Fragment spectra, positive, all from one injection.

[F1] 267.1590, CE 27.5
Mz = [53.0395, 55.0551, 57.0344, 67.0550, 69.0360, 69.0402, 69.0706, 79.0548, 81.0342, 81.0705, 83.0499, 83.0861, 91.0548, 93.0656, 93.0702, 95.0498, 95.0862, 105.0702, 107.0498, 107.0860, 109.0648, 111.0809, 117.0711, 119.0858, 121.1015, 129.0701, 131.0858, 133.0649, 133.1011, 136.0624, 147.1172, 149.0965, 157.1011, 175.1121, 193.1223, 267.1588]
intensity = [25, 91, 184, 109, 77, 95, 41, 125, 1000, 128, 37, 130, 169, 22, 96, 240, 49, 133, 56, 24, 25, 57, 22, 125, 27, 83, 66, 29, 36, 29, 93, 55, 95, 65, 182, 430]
ion = ["", "C4H7+", "C3H5O+", "C5H7+", "", "", "C5H9+ loss of C10H14O4", "C6H7+ loss of C9H16O4", "C5H5O+ loss of C10H18O3", "C6H9+ loss of C9H14O4", "", "C6H11+ loss of C9H12O4", "C7H7+ loss of C8H16O4", "", "C7H9+ loss of C8H14O4", "C6H7O+ loss of C9H16O3", "C7H11+ loss of C8H12O4", "C8H9+ loss of C7H14O4", "C7H7O+ loss of C8H16O3", "", "", "C7H11O+ loss of C8H12O3", "", "C9H11+ loss of C6H12O4", "", "C10H9+ loss of C5H14O4", "C10H11+ loss of C5H12O4", "", "", "", "C11H15+ loss of C4H8O4", "C10H13O+ loss of C5H10O3", "C12H13+ loss of C3H10O4", "C12H15O+ loss of C3H8O3", "C12H17O2+ loss of C3H6O2", "C15H23O4+ (precursor)"]
Call: Ion C15H23O4+, likely [M+H]+ of C15H22O4; structure open.
Chance of each structure for C15H22O4 [M+H]+: O=C(CCCCCCCc1ccco1)OCC1CO1 (in silico) (0.14); not listed (0.86)

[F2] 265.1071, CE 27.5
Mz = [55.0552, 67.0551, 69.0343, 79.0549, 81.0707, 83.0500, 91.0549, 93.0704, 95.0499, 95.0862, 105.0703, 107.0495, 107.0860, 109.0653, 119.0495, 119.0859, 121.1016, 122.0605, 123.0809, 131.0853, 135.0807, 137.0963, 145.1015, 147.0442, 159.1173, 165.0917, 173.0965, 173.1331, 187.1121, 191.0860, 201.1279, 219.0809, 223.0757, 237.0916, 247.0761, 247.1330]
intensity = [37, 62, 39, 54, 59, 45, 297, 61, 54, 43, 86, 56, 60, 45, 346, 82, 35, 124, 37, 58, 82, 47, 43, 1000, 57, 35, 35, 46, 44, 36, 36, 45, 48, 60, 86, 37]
ion = ["", "C5H7+ loss of C9H10O5", "", "C6H7+ loss of C8H10O5", "C6H9+ loss of C8H8O5", "C5H7O+ loss of C9H10O4", "C7H7+ loss of C7H10O5", "C7H9+ loss of C7H8O5", "C6H7O+ loss of C8H10O4", "C7H11+ loss of C7H6O5", "C8H9+ loss of C6H8O5", "C7H7O+ loss of C7H10O4", "C8H11+ loss of C6H6O5", "C7H9O+ loss of C7H8O4", "C8H7O+ loss of C6H10O4", "C9H11+ loss of C5H6O5", "", "", "", "C10H11+ loss of C4H6O5", "C9H11O+ loss of C5H6O4", "C9H13O+ loss of C5H4O4", "C11H13+ loss of C3H4O5", "C9H7O2+ loss of C5H10O3", "C12H15+ loss of C2H2O5", "", "", "", "C13H15O+ loss of CH2O4", "", "", "", "", "", "", ""]
Call: Ion C14H17O5+, likely [M+H]+ of C14H16O5; structure open. Likely class: Cinnamic acids and derivatives.

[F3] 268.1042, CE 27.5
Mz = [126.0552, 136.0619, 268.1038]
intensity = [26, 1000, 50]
ion = ["", "C5H6N5+ loss of C5H8O4", "C10H14N5O4+ (precursor)"]
Call: [M+H]+ of C10H13N5O4; a weak lead is Adenosine, Nc1ncnc2c1ncn2C1OC(CO)C(O)C1O or something close to it.
Chance of each structure for C10H13N5O4 [M+H]+: Adenosine, Nc1ncnc2c1ncn2C1OC(CO)C(O)C1O (0.37); 2-(hydroxymethyl)-5-(2-imino-1H-purin-9-yl)oxolane-3,4-diol, N=c1nc2c(c[nH]1)ncn2C1OC(CO)C(O)C1O (0.03); not listed (0.60)

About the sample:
Species named by the depositors: Lygodium japonicum
Instrument: Q Exactive
Project: Reference metabolome of Lygodium japonicum, several tissues, redundant spectra removed
